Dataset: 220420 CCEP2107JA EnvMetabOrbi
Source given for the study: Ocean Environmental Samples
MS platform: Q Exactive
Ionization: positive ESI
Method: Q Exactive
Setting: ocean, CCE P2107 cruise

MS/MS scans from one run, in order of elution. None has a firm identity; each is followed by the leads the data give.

{"Spectrum": "S1", "RtS": 565, "ChargeState": "1+", "Precursor": 510.3427, "mz_array": [104.107, 510.342, 132.102, 133.101, 107.086, 151.112, 109.065, 99.044, 121.101, 119.086, 145.101, 149.096, 81.070, 93.070, 105.070, 131.086, 95.049, 147.117], "intensity_array": [100, 85, 20, 9, 8, 7, 7, 7, 7, 7, 7, 6, 6, 6, 6, 6, 6, 5], "assignment": ["C5H14NO+", "C28H48NO7+ (precursor)", "C6H14NO2+", "", "C8H11+", "C10H15O+", "C7H9O+", "C5H7O2+", "C9H13+", "C9H11+", "C11H13+", "C10H13O+", "C6H9+", "C7H9+", "C8H9+", "C10H11+", "C6H7O+", "C11H15+"]}
Annotation: [M+H]+ of C28H47NO7; probably LDGCC 18:4, CCC=CCC=CCC=CCC=CCCCCC(=O)OCC(O)COC(OCC[N+](C)(C)C)C(=O)[O-] or a near isomer.

{"Spectrum": "S2", "RtS": 566, "ChargeState": "1+", "Precursor": 568.2787, "mz_array": [233.190, 215.180, 135.117, 133.101, 93.070, 81.070, 131.086, 121.101, 95.086, 107.086, 149.133, 151.112, 99.044, 145.101, 147.117, 79.055, 105.070, 109.101], "intensity_array": [100, 92, 71, 68, 59, 56, 55, 53, 47, 47, 45, 44, 42, 41, 40, 38, 38, 38], "assignment": ["C16H25O+", "C16H23+", "C10H15+", "", "C7H9+", "C6H9+", "C10H11+", "C9H13+", "C7H11+", "C8H11+", "C11H17+", "C10H15O+", "C5H7O2+", "C11H13+", "C11H15+", "C6H7+", "C8H9+", "C8H13+"]}
Annotation: A weak lead: SQMG 16:3, C25H42O11S, [M+NH4]+.

{"Spectrum": "S3", "RtS": 567, "ChargeState": "1+", "Precursor": 522.3426, "mz_array": [522.343, 104.107, 132.102, 192.123, 79.055, 93.070, 91.054, 86.097, 105.070], "intensity_array": [100, 69, 13, 4, 4, 3, 3, 3, 3], "assignment": ["C29H48NO7+ (precursor)", "C5H14NO+", "C6H14NO2+", "C8H18NO4+", "C6H7+", "C7H9+", "C7H7+", "C5H12N+", "C8H9+"]}
Annotation: Tentative composition C29H48NO7+.

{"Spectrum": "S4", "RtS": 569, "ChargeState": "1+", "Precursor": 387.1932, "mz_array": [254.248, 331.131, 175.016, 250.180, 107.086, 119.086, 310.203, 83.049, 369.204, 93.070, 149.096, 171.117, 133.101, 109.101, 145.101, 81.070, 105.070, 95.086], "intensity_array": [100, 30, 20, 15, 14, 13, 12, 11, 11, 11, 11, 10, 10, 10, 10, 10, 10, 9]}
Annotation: Precursor loses C4H8 to 331.131. Small ions: 171.117 C13H15+, 149.096 C10H13O+, 145.101 C11H13+, 119.086 C9H11+, 109.101 C8H13+, 107.086 C8H11+, 105.070 C8H9+, 95.086 C7H11+, 93.070 C7H9+, 83.049 C5H7O+, 81.070 C6H9+. Formula: undetermined. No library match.

{"Spectrum": "S5", "RtS": 570, "ChargeState": "1+", "Precursor": 325.2376, "mz_array": [279.196, 95.086, 93.070, 165.091, 125.060, 107.086, 135.117, 121.101, 145.101, 133.101, 81.070, 159.117, 191.107, 109.101, 155.070, 247.170, 233.190, 173.097], "intensity_array": [100, 26, 21, 21, 20, 19, 18, 18, 17, 17, 16, 16, 16, 16, 14, 14, 14, 14], "assignment": ["C17H27O3+ (C2H6O lost)", "C7H11+", "C7H9+", "C10H13O2+", "C7H9O2+", "C8H11+", "C10H15+", "C9H13+", "C11H13+", "", "C6H9+", "C12H15+", "", "C8H13+", "C8H11O3+", "C16H23O2+ (C3H10O2 lost)", "C16H25O+ (C3H8O3 lost)", "C12H13O+"]}
Annotation: Likely formula C19H32O4 ([M+H]+, ion C19H33O4+).

{"Spectrum": "S6", "RtS": 571, "ChargeState": "1+", "Precursor": 536.3582, "mz_array": [104.107, 536.359, 132.102, 178.108, 187.097, 86.097], "intensity_array": [100, 76, 23, 6, 5, 4], "assignment": ["C5H14NO+", "C30H50NO7+ (precursor)", "C6H14NO2+", "C7H16NO4+", "C9H15O4+", "C5H12N+"]}
Annotation: [M+H]+ of C30H49NO7; probably LDGCC 20:5, CCC=CCC=CCC=CCC=CCC=CCCCC(=O)OCC(O)COC(OCC[N+](C)(C)C)C(=O)[O-] or a near isomer. This scan alone may not settle the call.

{"Spectrum": "S7", "RtS": 573, "ChargeState": "1+", "Precursor": 497.3112, "mz_array": [109.101, 107.086, 93.070, 95.049, 81.070, 151.112, 145.101, 109.065, 135.081, 236.149, 131.086, 121.101, 462.259, 155.070, 83.049, 133.101, 95.086, 159.117], "intensity_array": [100, 23, 22, 22, 21, 20, 19, 18, 18, 17, 17, 17, 17, 16, 14, 14, 13, 12], "assignment": ["C8H13+", "C8H11+", "C7H9+", "C6H7O+", "C6H9+", "C10H15O+", "C11H13+", "C7H9O+", "C9H11O+", "", "C10H11+", "C9H13+", "", "C8H11O3+", "C5H7O+", "", "C7H11+", "C12H15+"]}
Annotation: Likely formula C27H44O8 ([M+H]+, ion C27H45O8+).

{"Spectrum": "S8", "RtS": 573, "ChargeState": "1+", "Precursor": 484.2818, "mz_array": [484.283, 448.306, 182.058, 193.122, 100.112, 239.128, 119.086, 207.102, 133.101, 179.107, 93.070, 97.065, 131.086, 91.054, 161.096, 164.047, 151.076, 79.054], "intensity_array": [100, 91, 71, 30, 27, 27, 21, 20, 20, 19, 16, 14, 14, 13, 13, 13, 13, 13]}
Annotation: Precursor loses HCl to 448.306. Small ions: 151.076 C9H11O2+, 131.086 C10H11+, 119.086 C9H11+, 100.112 C6H14N+, 97.065 C6H9O+, 93.070 C7H9+, 91.054 C7H7+, 79.054 C6H7+. Formula: undetermined. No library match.
